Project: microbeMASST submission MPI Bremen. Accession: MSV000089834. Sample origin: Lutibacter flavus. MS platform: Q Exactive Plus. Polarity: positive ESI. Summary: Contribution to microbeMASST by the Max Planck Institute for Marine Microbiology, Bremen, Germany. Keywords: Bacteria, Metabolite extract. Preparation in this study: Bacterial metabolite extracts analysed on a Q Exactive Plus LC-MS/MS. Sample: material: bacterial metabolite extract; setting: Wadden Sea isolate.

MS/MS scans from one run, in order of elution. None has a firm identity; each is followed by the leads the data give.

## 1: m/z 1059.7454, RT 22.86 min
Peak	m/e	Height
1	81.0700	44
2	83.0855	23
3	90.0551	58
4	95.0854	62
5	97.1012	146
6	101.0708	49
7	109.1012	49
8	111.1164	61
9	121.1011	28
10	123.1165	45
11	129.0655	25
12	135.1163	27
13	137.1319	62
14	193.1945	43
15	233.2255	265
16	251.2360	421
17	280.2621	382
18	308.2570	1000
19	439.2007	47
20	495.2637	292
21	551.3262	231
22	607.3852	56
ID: By mass alone: 137.1319 C10H17+, 111.1164 C8H15+, 97.1012 C7H13+, 95.0854 C7H11+, 90.0551 C3H8NO2+.

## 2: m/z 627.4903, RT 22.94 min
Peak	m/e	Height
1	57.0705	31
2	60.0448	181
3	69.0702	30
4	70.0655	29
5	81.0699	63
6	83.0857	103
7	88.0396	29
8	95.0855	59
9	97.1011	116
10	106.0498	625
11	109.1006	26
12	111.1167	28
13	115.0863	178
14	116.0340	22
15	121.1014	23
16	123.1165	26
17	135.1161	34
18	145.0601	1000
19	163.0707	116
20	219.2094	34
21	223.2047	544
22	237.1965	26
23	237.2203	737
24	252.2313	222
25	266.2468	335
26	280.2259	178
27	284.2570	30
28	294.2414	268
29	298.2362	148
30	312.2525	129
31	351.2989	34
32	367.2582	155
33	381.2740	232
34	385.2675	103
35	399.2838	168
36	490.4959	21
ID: C35H67N2O7+; most likely C35H66N2O7 as [M+H]+. No structure assigned.
Fragment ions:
  m/z 60.0448 C2H6NO+
  m/z 81.0699 C6H9+
  m/z 83.0857 C6H11+
  m/z 95.0855 C7H11+
  m/z 97.1011 C7H13+
  m/z 106.0498 C3H8NO3+
  m/z 115.0863 C5H11N2O+
  m/z 145.0601 C5H9N2O3+
  m/z 163.0707 C5H11N2O4+
  m/z 223.2047 C15H27O+
  m/z 237.2203 C16H29O+
  m/z 252.2313 C16H30NO+
  m/z 266.2468 C17H32NO+
  m/z 280.2259 C17H30NO2+
  m/z 294.2414 C18H32NO2+
  m/z 298.2362 C17H32NO3+
  m/z 312.2525 C18H34NO3+
  m/z 367.2582 C20H35N2O4+
  m/z 381.2740 C21H37N2O4+
  m/z 399.2838 C21H39N2O5+
Chance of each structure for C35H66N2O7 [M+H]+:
  CCCCCCCCCCCCCCC(=O)OC(CCCCCCC)CCCCCCC(=O)NCC(=O)NC(CO)C(=O)O (9%)
  NAGlySer 14:0/16:0, CCCCCCCCCCCCCC(=O)OC(CCCCCCCC)CCCCCCC(=O)NCC(=O)NC(CO)C(=O)O (5%)
  CC(C)CCCCCCCCCCC(=O)OC(CCCCCCCCCCC(C)C)CC(=O)NCC(=O)NC(CO)C(=O)O (in silico) (3%)
  not listed (83%)

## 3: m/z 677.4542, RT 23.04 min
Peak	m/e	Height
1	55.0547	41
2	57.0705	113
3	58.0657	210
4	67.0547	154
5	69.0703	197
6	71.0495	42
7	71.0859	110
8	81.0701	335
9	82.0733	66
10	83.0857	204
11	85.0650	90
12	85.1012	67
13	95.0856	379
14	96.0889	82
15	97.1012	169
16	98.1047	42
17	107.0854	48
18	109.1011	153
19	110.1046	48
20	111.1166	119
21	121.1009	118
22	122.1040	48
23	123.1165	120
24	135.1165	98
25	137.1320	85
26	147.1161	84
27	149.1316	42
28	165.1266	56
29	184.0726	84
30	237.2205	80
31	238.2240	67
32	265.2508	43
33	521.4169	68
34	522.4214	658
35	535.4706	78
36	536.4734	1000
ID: By mass alone: 147.1161 C11H15+, 137.1320 C10H17+, 135.1165 C10H15+, 123.1165 C9H15+, 121.1009 C9H13+, 111.1166 C8H15+, 109.1011 C8H13+, 97.1012 C7H13+, 95.0856 C7H11+, 85.1012 C6H13+, 85.0650 C5H9O+, 83.0857 C6H11+, 81.0701 C6H9+, 71.0859 C5H11+, 69.0703 C5H9+, 67.0547 C5H7+.
